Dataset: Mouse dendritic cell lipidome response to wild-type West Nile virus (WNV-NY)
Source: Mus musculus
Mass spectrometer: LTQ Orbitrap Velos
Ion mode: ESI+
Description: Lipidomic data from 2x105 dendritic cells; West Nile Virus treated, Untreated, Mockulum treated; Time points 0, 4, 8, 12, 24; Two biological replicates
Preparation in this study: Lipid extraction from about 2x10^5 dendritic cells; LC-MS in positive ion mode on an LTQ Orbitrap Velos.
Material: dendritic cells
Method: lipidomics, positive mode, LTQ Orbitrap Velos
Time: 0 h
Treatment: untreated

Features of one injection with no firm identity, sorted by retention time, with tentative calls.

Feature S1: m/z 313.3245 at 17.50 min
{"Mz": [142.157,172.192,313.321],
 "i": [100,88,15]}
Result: Composition C19H41N2O+; not identified further. A better scan would help confirm this.

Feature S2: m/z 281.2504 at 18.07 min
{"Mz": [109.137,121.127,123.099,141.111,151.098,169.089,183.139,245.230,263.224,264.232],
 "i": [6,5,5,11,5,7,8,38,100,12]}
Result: Composition C18H33O2+; not identified further. A better scan would help confirm this. Much of the strong signal is not assigned to this ion.

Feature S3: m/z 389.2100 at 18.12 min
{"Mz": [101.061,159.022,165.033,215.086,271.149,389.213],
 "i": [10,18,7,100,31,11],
 "ion": ["C5H9O2+","C6H8O3P+","C5H10O4P+","C10H16O3P+ loss of C9H18O3","C14H24O3P+ loss of C5H10O3","precursor"]}
Result: Ion C19H34O6P+, likely [M+H]+ of C19H33O6P; structure open. Likely class: Benzene and substituted derivatives.
Candidates for C19H33O6P [M+H]+, with the chance of each: 0.50 CC(C)(C)c1ccc(OP(O)OCC(CO)(CO)CO)c(C(C)(C)C)c1 | 0.50 none of these

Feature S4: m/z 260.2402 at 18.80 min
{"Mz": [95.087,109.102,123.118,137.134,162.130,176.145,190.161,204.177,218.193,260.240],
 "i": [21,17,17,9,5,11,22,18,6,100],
 "ion": ["C7H11+ loss of C11H19N","C8H13+ loss of C10H17N","C9H15+ loss of C9H15N","C10H17+ loss of C8H13N","C11H16N+ loss of C7H14","C12H18N+ loss of C6H12","C13H20N+ loss of C5H10","C14H22N+ loss of C4H8","C15H24N+ loss of C3H6","precursor"]}
Result: Ion C18H30N+, likely [M+H]+ of C18H29N; structure open.
Candidates for C18H29N [M+H]+, with the chance of each: 0.30 octadeca-9,12,15-trienenitrile, CCC=CCC=CCC=CCCCCCCCC#N | 0.70 none of these

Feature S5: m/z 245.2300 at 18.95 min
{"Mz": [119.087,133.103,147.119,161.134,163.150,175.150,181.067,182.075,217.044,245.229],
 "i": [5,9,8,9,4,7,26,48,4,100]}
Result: Tentative composition C18H29+.

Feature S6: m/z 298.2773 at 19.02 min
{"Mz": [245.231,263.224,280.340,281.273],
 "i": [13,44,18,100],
 "ion": ["C18H29+ loss of 2 H2O + NH3","","",""]}
Result: Composition C18H36NO2+; not identified further. A better scan would help confirm this.
Candidates for C18H35NO2 [M+H]+, with the chance of each: 0.11 CCCCCCCCCC(=O)CCCCCCCC(N)=O (in silico) | 0.89 none of these

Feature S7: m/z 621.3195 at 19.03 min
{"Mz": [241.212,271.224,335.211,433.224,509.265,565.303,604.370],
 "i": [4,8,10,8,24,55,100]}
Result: Composition C33H51O7P2+; not identified further. A better scan would help confirm this. Much of the strong signal is not assigned to this ion.

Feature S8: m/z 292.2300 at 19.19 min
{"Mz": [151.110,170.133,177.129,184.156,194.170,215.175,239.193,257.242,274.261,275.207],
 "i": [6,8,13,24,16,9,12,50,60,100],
 "ion": ["","","C12H17O+ loss of C6H13NO","","","","","","","C18H27O2+ loss of NH3"]}
Result: Tentative composition C18H30NO2+. A better scan would help confirm this.

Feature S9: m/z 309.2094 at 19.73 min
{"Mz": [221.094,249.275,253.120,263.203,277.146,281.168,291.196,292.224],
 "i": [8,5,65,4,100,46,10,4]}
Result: Composition C18H29O4+; not identified further. A better scan would help confirm this. Much of the strong signal is not assigned to this ion.

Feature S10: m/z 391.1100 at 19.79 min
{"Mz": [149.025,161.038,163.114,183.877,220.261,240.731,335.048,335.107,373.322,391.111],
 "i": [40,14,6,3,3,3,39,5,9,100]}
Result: Reads as metal adduct ion.

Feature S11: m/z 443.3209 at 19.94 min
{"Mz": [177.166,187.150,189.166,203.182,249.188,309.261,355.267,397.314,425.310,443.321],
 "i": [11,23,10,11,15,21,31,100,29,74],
 "ion": ["C13H21+","C14H19+","C14H21+","C15H23+","C16H25O2+ loss of C12H18O2","C23H33+ loss of C5H10O4","C24H35O2+ loss of C4H8O2","C27H41O2+ loss of CH2O2","C28H41O3+ loss of H2O","precursor"]}
Result: Ion C28H43O4+, likely [M+H]+ of C28H42O4; structure open.

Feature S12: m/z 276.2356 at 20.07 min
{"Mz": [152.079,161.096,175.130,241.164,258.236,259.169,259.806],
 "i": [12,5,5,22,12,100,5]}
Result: Composition C18H30NO+; not identified further. A better scan would help confirm this. Much of the strong signal is not assigned to this ion.

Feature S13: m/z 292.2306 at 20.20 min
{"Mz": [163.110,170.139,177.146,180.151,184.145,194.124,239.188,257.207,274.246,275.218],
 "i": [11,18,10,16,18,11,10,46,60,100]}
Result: Composition C18H30NO2+; not identified further. A better scan would help confirm this. Much of the strong signal is not assigned to this ion.

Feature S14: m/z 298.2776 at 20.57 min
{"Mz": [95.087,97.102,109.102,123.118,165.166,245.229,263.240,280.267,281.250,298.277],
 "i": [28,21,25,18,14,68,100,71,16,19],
 "ion": ["C7H11+","C7H13+","C8H13+ loss of C10H23NO2","C9H15+ loss of C9H21NO2","C12H21+ loss of C6H15NO2","C18H29+ loss of 2 H2O + NH3","C18H31O+ loss of H2O + NH3","C18H34NO+ loss of H2O","C18H33O2+ loss of NH3","precursor"]}
Result: Tentative composition C18H36NO2+. A better scan would help confirm this.

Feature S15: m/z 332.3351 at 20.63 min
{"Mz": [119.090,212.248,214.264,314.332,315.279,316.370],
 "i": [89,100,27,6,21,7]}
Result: Composition C23H42N+; not identified further. A better scan would help confirm this. Much of the strong signal is not assigned to this ion.

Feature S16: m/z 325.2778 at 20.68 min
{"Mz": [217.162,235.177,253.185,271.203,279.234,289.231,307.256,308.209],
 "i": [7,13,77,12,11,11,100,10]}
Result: Tentative composition C20H37O3+. A better scan would help confirm this. Much of the strong signal is not assigned to this ion.

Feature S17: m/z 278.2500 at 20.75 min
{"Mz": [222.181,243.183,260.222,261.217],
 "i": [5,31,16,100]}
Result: Composition C18H32NO+; not identified further. A better scan would help confirm this. Much of the strong signal is not assigned to this ion.

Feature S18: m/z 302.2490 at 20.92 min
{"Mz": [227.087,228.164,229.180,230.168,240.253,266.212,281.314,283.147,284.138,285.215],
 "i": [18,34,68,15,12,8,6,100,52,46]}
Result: Tentative composition C18H33NNaO+. Another ion of the same compound would help confirm this. Much of the strong signal is not assigned to this ion.

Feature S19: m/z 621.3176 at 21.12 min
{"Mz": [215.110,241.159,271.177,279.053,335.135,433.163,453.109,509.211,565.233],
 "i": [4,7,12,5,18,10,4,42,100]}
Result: Composition C33H51O7P2+; not identified further. A better scan would help confirm this. Much of the strong signal is not assigned to this ion.

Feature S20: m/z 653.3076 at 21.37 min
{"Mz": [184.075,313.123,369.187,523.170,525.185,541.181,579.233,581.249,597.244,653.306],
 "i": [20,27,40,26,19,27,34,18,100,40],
 "ion": ["","","C19H30O5P+","C25H33O8P2+ loss of C8H18O","C25H35O8P2+ loss of C8H16O","C25H35O9P2+ loss of C8H16","C29H41O8P2+ loss of C4H10O","C29H43O8P2+ loss of C4H8O","C29H43O9P2+ loss of C4H8","precursor"]}
Result: Tentative composition C33H51O9P2+.

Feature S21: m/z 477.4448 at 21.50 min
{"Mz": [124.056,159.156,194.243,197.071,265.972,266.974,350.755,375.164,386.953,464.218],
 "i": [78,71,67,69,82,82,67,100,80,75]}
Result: Tentative composition C28H58N2NaO2+. Another ion of the same compound would help confirm this.

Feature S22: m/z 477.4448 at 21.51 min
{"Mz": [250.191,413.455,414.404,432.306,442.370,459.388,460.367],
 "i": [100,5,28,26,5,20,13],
 "ion": ["","C26H57N2O+ loss of C2HNaO","","","","",""]}
Result: Tentative composition C28H58N2NaO2+. Another ion of the same compound would help confirm this.

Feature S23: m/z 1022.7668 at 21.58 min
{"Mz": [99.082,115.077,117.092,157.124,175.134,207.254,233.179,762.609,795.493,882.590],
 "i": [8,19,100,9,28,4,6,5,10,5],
 "ion": ["C6H11O+","C6H11O2+","C6H13O2+","C9H17O2+","C9H19O3+","","C12H25O4+","","",""]}
Result: [M+NH4]+ of C51H104O18; best candidate, uncertain: CC(O)COC(C)COC(C)COC(C)COC(C)COC(C)COC(C)COC(C)COC(C)COC(C)COC(C)COC(C)COC(C)COC(C)COC(C)COC(C)COC(C)CO.
Candidates for C51H104O18 [M+NH4]+, with the chance of each: 0.57 CC(O)COC(C)COC(C)COC(C)COC(C)COC(C)COC(C)COC(C)COC(C)COC(C)COC(C)COC(C)COC(C)COC(C)COC(C)COC(C)COC(C)CO | 0.43 none of these

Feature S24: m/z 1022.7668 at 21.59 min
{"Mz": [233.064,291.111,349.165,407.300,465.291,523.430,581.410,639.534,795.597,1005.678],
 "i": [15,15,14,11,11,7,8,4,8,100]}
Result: Tentative composition C51H108NO18+. A better scan would help confirm this. Much of the strong signal is not assigned to this ion.

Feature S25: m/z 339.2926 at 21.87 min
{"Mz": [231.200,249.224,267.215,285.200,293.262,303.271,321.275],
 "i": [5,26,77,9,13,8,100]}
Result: Composition C21H39O3+; not identified further. A better scan would help confirm this. Much of the strong signal is not assigned to this ion.

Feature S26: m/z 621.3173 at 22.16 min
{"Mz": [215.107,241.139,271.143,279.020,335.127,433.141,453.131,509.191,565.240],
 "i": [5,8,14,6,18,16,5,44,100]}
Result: Composition C33H51O7P2+; not identified further. A better scan would help confirm this.

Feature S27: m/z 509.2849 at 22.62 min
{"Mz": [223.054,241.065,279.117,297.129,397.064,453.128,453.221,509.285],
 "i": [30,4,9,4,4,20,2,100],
 "ion": ["","","","","","","C25H35NaO4P+ loss of C4H8","precursor"]}
Result: Ion C29H43NaO4P+, likely [M+Na]+ of C29H43O4P; structure open. Another ion of the same compound would help confirm this.

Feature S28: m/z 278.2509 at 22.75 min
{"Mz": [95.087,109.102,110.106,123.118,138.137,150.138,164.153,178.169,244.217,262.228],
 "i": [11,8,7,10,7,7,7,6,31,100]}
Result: Composition C18H32NO+; not identified further. A better scan would help confirm this.

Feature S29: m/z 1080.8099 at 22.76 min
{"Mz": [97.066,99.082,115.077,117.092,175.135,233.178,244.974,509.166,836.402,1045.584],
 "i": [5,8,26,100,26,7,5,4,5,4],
 "ion": ["C6H9O+","C6H11O+","C6H11O2+","C6H13O2+","C9H19O3+","C12H25O4+","","","",""]}
Result: Ion C54H114NO19+, likely [M+NH4]+ of C54H110O19; structure open. A better scan would help confirm this.
Candidates for C54H110O19 [M+NH4]+, with the chance of each: 0.32 CC(O)COC(C)COC(C)COC(C)COC(C)COC(C)COC(C)COC(C)COC(C)COC(C)COC(C)COC(C)COC(C)COC(C)COC(C)COC(C)COC(C)COC(C)CO | 0.68 none of these

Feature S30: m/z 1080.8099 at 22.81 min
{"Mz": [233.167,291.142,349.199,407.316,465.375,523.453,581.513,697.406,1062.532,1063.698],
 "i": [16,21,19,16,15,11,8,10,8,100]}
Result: Tentative composition C54H114NO19+. A better scan would help confirm this. Much of the strong signal is not assigned to this ion.

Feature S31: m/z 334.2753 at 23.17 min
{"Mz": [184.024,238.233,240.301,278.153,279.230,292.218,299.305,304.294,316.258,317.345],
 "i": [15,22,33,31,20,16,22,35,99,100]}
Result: Tentative composition C21H36NO2+. A better scan would help confirm this.

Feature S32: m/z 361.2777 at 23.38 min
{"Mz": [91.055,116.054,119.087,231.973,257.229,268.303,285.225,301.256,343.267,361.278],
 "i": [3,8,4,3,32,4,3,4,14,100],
 "ion": ["C7H7+","","C9H11+","","C19H29+ loss of C4H8O3","","C20H29O+ loss of C3H8O2","C21H33O+ loss of C2H4O2","C23H35O2+ loss of H2O","precursor"]}
Result: Ion C23H37O3+, likely [M+H]+ of C23H36O3; structure open.

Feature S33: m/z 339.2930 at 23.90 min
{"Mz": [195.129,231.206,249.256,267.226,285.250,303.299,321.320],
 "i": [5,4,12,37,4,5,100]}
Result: Composition C21H39O3+; not identified further. A better scan would help confirm this. Much of the strong signal is not assigned to this ion.

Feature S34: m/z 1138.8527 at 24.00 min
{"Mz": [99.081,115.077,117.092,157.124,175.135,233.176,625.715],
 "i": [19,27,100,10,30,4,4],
 "ion": ["C6H11O+","C6H11O2+","C6H13O2+","C9H17O2+","C9H19O3+","C12H25O4+",""]}
Result: [M+NH4]+ of C57H116O20; best candidate, uncertain: CC(O)COC(C)COC(C)COC(C)COC(C)COC(C)COC(C)COC(C)COC(C)COC(C)COC(C)COC(C)COC(C)COC(C)COC(C)COC(C)COC(C)COC(C)COC(C)CO.
Candidates for C57H116O20 [M+NH4]+, with the chance of each: 0.66 CC(O)COC(C)COC(C)COC(C)COC(C)COC(C)COC(C)COC(C)COC(C)COC(C)COC(C)COC(C)COC(C)COC(C)COC(C)COC(C)COC(C)COC(C)COC(C)CO | 0.34 none of these
